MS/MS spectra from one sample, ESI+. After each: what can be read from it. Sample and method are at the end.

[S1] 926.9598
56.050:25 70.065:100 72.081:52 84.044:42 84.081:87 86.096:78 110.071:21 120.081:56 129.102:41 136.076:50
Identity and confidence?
Low-mass fragments fit 120.081 C8H10N+, 86.096 C5H12N+, 84.081 C5H10N+, 72.081 C4H10N+, 70.065 C4H8N+. Often a marker: 120.081 (phenylalanine immonium), 86.096 (leucine or isoleucine immonium), 84.081 (lysine or pipecolate immonium); isomers are possible. Retention time: 5.0 min.

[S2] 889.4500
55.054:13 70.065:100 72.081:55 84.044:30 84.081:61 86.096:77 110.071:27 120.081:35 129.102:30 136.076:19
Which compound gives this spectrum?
Low-mass fragments fit 120.081 C8H10N+, 86.096 C5H12N+, 84.081 C5H10N+, 72.081 C4H10N+, 70.065 C4H8N+. Often a marker: 120.081 (phenylalanine immonium), 86.096 (leucine or isoleucine immonium), 84.081 (lysine or pipecolate immonium); isomers are possible. Retention time: 5.0 min.

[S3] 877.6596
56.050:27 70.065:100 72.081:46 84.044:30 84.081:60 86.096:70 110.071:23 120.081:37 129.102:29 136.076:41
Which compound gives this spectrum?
Low-mass fragments fit 136.076 C8H10NO+, 86.096 C5H12N+, 84.081 C5H10N+, 72.081 C4H10N+, 70.065 C4H8N+. Often a marker: 136.076 (tyrosine immonium), 86.096 (leucine or isoleucine immonium), 84.081 (lysine or pipecolate immonium); isomers are possible. Retention time: 5.0 min.

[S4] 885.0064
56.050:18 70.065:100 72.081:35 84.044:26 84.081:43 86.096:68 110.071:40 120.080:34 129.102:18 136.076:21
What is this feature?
Low-mass fragments fit 110.071 C5H8N3+, 86.096 C5H12N+, 84.081 C5H10N+, 72.081 C4H10N+, 70.065 C4H8N+. Often a marker: 110.071 (histidine immonium), 86.096 (leucine or isoleucine immonium), 84.081 (lysine or pipecolate immonium); isomers are possible. Retention time: 5.0 min.

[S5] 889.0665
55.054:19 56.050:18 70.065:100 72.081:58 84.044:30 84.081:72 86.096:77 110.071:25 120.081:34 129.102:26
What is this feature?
Low-mass fragments fit 120.081 C8H10N+, 86.096 C5H12N+, 84.081 C5H10N+, 72.081 C4H10N+, 70.065 C4H8N+. Often a marker: 120.081 (phenylalanine immonium), 86.096 (leucine or isoleucine immonium), 84.081 (lysine or pipecolate immonium); isomers are possible. Retention time: 5.0 min.

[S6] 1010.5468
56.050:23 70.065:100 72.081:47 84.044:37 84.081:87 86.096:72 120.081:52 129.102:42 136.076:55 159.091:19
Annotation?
Low-mass fragments fit 136.076 C8H10NO+, 120.081 C8H10N+, 86.096 C5H12N+, 84.081 C5H10N+, 70.065 C4H8N+. Often a marker: 136.076 (tyrosine immonium), 120.081 (phenylalanine immonium), 86.096 (leucine or isoleucine immonium); isomers are possible. Retention time: 5.0 min.

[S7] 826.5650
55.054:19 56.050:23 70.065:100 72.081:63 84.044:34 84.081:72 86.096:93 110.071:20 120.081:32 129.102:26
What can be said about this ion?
Low-mass fragments fit 86.096 C5H12N+, 84.081 C5H10N+, 84.044 C4H6NO+, 72.081 C4H10N+, 70.065 C4H8N+. Often a marker: 86.096 (leucine or isoleucine immonium), 84.081 (lysine or pipecolate immonium), 84.044 (glutamate or glutamine fragment); isomers are possible. Retention time: 5.0 min.

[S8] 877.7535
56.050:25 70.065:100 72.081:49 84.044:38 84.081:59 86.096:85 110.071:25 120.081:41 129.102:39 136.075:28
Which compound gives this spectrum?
Low-mass fragments fit 120.081 C8H10N+, 86.096 C5H12N+, 84.081 C5H10N+, 72.081 C4H10N+, 70.065 C4H8N+. Often a marker: 120.081 (phenylalanine immonium), 86.096 (leucine or isoleucine immonium), 84.081 (lysine or pipecolate immonium); isomers are possible. Retention time: 5.1 min.

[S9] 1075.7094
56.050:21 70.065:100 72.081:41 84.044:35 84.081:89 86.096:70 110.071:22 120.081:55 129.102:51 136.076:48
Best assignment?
Low-mass fragments fit 129.102 C6H13N2O+, 120.081 C8H10N+, 86.096 C5H12N+, 84.081 C5H10N+, 70.065 C4H8N+. Often a marker: 120.081 (phenylalanine immonium), 86.096 (leucine or isoleucine immonium), 84.081 (lysine or pipecolate immonium); isomers are possible. Retention time: 5.0 min.

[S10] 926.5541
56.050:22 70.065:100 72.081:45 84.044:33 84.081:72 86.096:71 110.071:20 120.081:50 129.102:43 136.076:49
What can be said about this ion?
Low-mass fragments fit 136.076 C8H10NO+, 120.081 C8H10N+, 86.096 C5H12N+, 84.081 C5H10N+, 70.065 C4H8N+. Often a marker: 136.076 (tyrosine immonium), 120.081 (phenylalanine immonium), 86.096 (leucine or isoleucine immonium); isomers are possible. Retention time: 5.0 min.

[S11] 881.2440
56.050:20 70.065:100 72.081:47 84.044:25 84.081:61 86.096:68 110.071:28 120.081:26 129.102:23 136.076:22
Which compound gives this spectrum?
Low-mass fragments fit 110.071 C5H8N3+, 86.096 C5H12N+, 84.081 C5H10N+, 72.081 C4H10N+, 70.065 C4H8N+. Often a marker: 110.071 (histidine immonium), 86.096 (leucine or isoleucine immonium), 84.081 (lysine or pipecolate immonium); isomers are possible. Retention time: 5.0 min.

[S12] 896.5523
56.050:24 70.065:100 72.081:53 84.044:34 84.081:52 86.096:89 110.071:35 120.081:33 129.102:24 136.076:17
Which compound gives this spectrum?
Low-mass fragments fit 110.071 C5H8N3+, 86.096 C5H12N+, 84.081 C5H10N+, 72.081 C4H10N+, 70.065 C4H8N+. Often a marker: 110.071 (histidine immonium), 86.096 (leucine or isoleucine immonium), 84.081 (lysine or pipecolate immonium); isomers are possible. Retention time: 5.1 min.

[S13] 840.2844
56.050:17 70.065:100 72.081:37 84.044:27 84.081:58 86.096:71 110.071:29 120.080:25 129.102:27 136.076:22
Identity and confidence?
Low-mass fragments fit 110.071 C5H8N3+, 86.096 C5H12N+, 84.081 C5H10N+, 72.081 C4H10N+, 70.065 C4H8N+. Often a marker: 110.071 (histidine immonium), 86.096 (leucine or isoleucine immonium), 84.081 (lysine or pipecolate immonium); isomers are possible. Retention time: 5.0 min.

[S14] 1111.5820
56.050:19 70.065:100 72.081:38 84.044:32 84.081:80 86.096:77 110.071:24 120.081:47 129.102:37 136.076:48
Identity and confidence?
Low-mass fragments fit 136.076 C8H10NO+, 120.081 C8H10N+, 86.096 C5H12N+, 84.081 C5H10N+, 70.065 C4H8N+. Often a marker: 136.076 (tyrosine immonium), 120.081 (phenylalanine immonium), 86.096 (leucine or isoleucine immonium); isomers are possible. Retention time: 5.0 min.

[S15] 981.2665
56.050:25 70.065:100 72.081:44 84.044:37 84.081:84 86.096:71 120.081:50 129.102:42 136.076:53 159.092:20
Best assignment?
Low-mass fragments fit 136.076 C8H10NO+, 120.081 C8H10N+, 86.096 C5H12N+, 84.081 C5H10N+, 70.065 C4H8N+. Often a marker: 136.076 (tyrosine immonium), 120.081 (phenylalanine immonium), 86.096 (leucine or isoleucine immonium); isomers are possible. Retention time: 5.0 min.

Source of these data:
Organism or sample type: Mus musculus
Mass spectrometer: Q Exactive
This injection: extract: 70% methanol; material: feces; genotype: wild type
Project: BAAT knockout mouse metabolome
